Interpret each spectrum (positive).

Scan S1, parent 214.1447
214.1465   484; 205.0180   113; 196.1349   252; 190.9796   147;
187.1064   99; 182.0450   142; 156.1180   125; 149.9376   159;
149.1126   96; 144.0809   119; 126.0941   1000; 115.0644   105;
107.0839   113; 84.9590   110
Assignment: Composition C11H20NO3+; not identified further. This scan alone may not settle the call. Much of the strong signal is not assigned to this ion. Observed at 1.0 min.

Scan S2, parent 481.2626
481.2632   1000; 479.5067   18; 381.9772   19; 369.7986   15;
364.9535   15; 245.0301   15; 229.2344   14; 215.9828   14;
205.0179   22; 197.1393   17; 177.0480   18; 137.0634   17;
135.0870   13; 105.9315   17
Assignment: Composition C20H42NaO11+; not identified further. This ion alone may not settle the call. Observed at 1.1 min.

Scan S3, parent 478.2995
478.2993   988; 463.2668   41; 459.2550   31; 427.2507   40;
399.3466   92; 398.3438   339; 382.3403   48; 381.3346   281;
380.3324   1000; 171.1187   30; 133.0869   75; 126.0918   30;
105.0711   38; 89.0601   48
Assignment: Best ion formula, uncertain: C27H44NO4S+. Class: Steroids and steroid derivatives. Confidence 0.63. Observed at 2.8 min.
Annotated peaks: 380.3324 C27H42N+; 398.3438 C27H44NO+; 478.2993 precursor

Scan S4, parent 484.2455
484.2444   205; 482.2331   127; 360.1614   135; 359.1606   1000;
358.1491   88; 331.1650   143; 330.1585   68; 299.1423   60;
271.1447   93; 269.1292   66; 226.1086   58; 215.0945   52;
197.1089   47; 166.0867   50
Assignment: Best ion formula, uncertain: C26H34N3O6+. This scan alone may not settle the call. Confidence 0.68. Observed at 2.9 min.
Annotated peaks: 166.0867 C9H12NO2+; 226.1086 C11H16NO4+; 269.1292 C16H17N2O2+; 271.1447 C16H19N2O2+; 331.1650 C18H23N2O4+; 359.1606 C19H23N2O5+; 484.2444 precursor

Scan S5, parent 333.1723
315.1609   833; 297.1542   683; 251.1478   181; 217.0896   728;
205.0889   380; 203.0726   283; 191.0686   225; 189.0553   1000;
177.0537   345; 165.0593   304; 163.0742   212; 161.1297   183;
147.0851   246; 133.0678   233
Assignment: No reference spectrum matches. No confident formula. Losses from the precursor: H2O to 315.1609. Observed at 3.0 min.

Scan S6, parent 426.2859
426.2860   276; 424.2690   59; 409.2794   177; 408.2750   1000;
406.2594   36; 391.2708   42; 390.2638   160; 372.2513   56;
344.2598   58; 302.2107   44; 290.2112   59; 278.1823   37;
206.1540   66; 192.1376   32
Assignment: [M+H]+ of C23H39NO6; best candidate, uncertain: Prostaglandin E2 serinol amide, CCCCCC(O)C=CC1C(O)CC(=O)C1CC=CCCCC(=O)NC(CO)CO. Confidence 0.60. Observed at 3.1 min.
Annotated peaks: 206.1540 C13H20NO+; 290.2112 C18H28NO2+; 344.2598 C22H34NO2+; 390.2638 C23H36NO4+; 408.2750 C23H38NO5+; 426.2860 precursor
Ranked candidates for C23H39NO6 [M+H]+: Prostaglandin E2 serinol amide, CCCCCC(O)C=CC1C(O)CC(=O)C1CC=CCCCC(=O)NC(CO)CO (0.60); other (0.40)

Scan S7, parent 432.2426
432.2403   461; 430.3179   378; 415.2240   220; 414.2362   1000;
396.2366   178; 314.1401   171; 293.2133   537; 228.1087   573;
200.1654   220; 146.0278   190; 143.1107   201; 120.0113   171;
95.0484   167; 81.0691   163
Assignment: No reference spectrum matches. No confident formula. By mass alone: 81.0691 C6H9+. Observed at 3.1 min.

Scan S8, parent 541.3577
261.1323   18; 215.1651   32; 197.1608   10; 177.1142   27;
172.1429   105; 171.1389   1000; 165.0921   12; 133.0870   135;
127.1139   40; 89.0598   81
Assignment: [M+H]+ of C26H52O11; best candidate, uncertain: CCCCCCCC(=O)OCCOCCOCCOCCOCCOCCOCCOCCOCCO. Confidence 0.52. Observed at 3.4 min.
Annotated peaks: 89.0598 C4H9O2+; 133.0870 C6H13O3+; 171.1389 C10H19O2+
Ranked candidates for C26H52O11 [M+H]+: CCCCCCCC(=O)OCCOCCOCCOCCOCCOCCOCCOCCOCCO (0.52); CCCCC(CC)C(=O)OCCOCCOCCOCCOCCOCCOCCOCCOCCO (0.14); other (0.34)

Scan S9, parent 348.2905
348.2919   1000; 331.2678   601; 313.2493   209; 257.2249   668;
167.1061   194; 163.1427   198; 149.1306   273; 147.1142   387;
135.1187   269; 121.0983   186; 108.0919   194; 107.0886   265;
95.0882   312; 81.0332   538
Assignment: Best ion formula, uncertain: C22H38NO2+. Observed at 3.4 min.

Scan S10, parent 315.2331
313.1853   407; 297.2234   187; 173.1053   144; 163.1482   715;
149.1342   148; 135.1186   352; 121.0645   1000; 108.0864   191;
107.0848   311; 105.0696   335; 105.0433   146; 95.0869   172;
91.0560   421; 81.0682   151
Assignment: Ion C21H31O2+, likely [M+H]+ of C21H30O2; structure open. Observed at 3.5 min.

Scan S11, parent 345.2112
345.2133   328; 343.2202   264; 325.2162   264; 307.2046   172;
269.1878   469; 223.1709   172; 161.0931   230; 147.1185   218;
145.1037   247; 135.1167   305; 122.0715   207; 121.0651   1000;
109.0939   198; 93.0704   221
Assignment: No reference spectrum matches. No confident formula. By mass alone: 135.1167 C10H15+, 121.0651 C8H9O+, 93.0704 C7H9+. Observed at 3.7 min.

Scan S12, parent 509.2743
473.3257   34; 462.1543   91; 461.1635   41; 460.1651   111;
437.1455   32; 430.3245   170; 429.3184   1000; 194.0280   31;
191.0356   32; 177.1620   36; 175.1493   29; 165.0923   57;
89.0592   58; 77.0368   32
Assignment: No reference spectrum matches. No confident formula. Losses from the precursor: SO3 to 429.3184. By mass alone: 89.0592 C4H9O2+. Observed at 3.7 min.

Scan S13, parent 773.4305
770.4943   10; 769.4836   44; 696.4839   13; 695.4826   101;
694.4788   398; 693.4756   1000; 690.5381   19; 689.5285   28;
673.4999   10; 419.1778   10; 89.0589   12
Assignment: Best ion formula, uncertain: C34H70NaO15S+. This ion alone may not settle the call. Confidence 0.59. Observed at 3.8 min.
Annotated peaks: 693.4756 C34H70NaO12+

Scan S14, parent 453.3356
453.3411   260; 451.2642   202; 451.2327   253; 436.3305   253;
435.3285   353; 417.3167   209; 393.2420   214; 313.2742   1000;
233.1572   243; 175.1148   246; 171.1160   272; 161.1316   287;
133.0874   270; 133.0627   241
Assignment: Best ion formula, uncertain: C30H45O3+. Observed at 4.3 min.

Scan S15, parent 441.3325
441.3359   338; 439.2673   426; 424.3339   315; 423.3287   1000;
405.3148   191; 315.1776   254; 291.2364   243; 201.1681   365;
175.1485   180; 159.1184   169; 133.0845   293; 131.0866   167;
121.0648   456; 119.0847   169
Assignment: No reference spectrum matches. No confident formula. By mass alone: 119.0847 C9H11+. Observed at 4.8 min.

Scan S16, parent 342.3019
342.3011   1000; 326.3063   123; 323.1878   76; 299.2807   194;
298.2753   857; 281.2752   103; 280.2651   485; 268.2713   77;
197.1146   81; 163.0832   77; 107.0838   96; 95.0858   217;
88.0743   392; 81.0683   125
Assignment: Best ion formula, uncertain: C20H40NO3+. Confidence 0.68. Observed at 5.1 min.
Annotated peaks: 95.0858 C7H11+; 280.2651 C18H34NO+; 298.2753 C18H36NO2+; 342.3011 precursor

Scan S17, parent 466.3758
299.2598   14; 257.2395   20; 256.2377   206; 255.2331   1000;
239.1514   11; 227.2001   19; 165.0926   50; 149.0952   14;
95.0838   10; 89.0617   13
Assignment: [M+NH4]+ of C24H48O7; a weak lead is CCCCCCCCCCCCCC(=O)OCCOCCOCCOCCOCCO or something close to it. Class: Fatty Acyls. Confidence 0.66. Observed at 5.3 min.
Annotated peaks: 255.2331 C16H31O2+
Ranked candidates for C24H48O7 [M+NH4]+: CCCCCCCCCCCCCC(=O)OCCOCCOCCOCCOCCO (0.66); other (0.34)

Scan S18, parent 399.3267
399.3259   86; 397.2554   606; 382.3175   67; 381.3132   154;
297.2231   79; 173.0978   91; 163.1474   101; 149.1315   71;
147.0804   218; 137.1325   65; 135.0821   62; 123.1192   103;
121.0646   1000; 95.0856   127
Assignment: Best ion formula, uncertain: C27H43O2+. This scan alone may not settle the call. Confidence 0.80. Observed at 5.6 min.
Annotated peaks: 95.0856 C7H11+; 121.0646 C8H9O+; 137.1325 C10H17+; 147.0804 C10H11O+; 163.1474 C12H19+; 297.2231 C21H29O+; 399.3259 precursor

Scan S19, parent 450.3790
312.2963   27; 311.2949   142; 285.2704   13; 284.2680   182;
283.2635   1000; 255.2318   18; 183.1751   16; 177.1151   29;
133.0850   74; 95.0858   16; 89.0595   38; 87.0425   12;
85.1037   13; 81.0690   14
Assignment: Composition C24H52NO6+; not identified further. Much of the strong signal is not assigned to this ion. Observed at 6.1 min.

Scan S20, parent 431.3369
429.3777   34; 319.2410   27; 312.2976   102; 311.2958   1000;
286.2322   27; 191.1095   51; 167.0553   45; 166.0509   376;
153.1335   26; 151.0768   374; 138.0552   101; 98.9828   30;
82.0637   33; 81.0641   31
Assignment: [M+H]+ of C24H46O6; probably Sorbitan stearate, CCCCCCCCCCCCCCCCCC(=O)OCC(O)C1OCC(O)C1O or a near isomer. This scan alone may not settle the call. Confidence 0.75. Observed at 6.8 min.
Annotated peaks: 311.2958 C20H39O2+
Ranked candidates for C24H46O6 [M+H]+: Sorbitan stearate, CCCCCCCCCCCCCCCCCC(=O)OCC(O)C1OCC(O)C1O (0.75); other (0.25)

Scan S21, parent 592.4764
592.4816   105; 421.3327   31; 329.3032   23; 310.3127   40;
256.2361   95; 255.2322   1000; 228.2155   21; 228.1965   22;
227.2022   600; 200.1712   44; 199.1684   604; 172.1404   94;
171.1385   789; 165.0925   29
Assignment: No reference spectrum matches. Candidate ion formulas, none certain: C39H62NO3+ (score 0.12, explains 48%). By mass alone: 171.1385 C10H19O2+. Observed at 7.4 min.

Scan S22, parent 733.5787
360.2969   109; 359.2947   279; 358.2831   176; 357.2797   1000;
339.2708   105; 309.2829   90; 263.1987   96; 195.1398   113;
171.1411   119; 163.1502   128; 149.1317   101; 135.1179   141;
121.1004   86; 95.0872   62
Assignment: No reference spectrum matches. No confident formula. By mass alone: 149.1317 C11H17+, 121.1004 C9H13+. Observed at 7.7 min.

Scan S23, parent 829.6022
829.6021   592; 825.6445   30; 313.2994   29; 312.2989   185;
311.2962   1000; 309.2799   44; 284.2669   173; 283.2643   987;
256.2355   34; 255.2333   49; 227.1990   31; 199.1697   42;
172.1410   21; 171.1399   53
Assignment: Best ion formula, uncertain: C44H86NaO12+. This ion alone may not settle the call. Confidence 0.70. Observed at 8.0 min.
Annotated peaks: 199.1697 C12H23O2+; 255.2333 C16H31O2+; 283.2643 C18H35O2+; 309.2799 C20H37O2+; 311.2962 C20H39O2+; 829.6021 precursor

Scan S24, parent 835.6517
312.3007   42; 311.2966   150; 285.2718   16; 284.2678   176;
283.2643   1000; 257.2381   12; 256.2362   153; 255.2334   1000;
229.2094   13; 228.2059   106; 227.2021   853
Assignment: Best ion formula, uncertain: C46H91O12+. This ion alone may not settle the call. Confidence 0.84. Observed at 8.3 min.
Annotated peaks: 255.2334 C16H31O2+; 283.2643 C18H35O2+

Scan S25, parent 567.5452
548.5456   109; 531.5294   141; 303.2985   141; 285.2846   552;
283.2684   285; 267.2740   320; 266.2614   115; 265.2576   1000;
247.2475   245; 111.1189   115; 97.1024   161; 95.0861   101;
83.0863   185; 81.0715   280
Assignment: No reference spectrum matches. No confident formula. By mass alone: 95.0861 C7H11+, 83.0863 C6H11+. Observed at 9.2 min.

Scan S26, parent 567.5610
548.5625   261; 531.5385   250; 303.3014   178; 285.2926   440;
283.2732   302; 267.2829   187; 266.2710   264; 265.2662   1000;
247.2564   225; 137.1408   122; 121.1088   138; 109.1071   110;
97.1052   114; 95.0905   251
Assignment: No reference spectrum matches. No confident formula. Losses from the precursor: 2 H2O to 531.5385. Observed at 9.2 min.

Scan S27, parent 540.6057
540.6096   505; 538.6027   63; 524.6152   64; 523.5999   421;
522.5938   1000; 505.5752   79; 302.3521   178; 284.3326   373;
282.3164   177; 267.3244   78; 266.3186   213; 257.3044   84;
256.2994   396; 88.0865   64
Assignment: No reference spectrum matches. No confident formula. Losses from the precursor: H2O to 522.5938. By mass alone: 88.0865 C3H10N3+. Observed at 9.2 min.

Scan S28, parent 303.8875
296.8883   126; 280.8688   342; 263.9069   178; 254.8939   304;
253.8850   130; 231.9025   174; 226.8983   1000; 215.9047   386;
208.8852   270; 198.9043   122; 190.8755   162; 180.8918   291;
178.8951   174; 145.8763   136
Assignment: Reads as inorganic or metal-containing ion. Confidence 0.65. Observed at 13.0 min.

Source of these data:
Species: Homo sapiens
Instrument: maXis
Sample: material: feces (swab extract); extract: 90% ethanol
Project: AMG 500 09202016
Keywords: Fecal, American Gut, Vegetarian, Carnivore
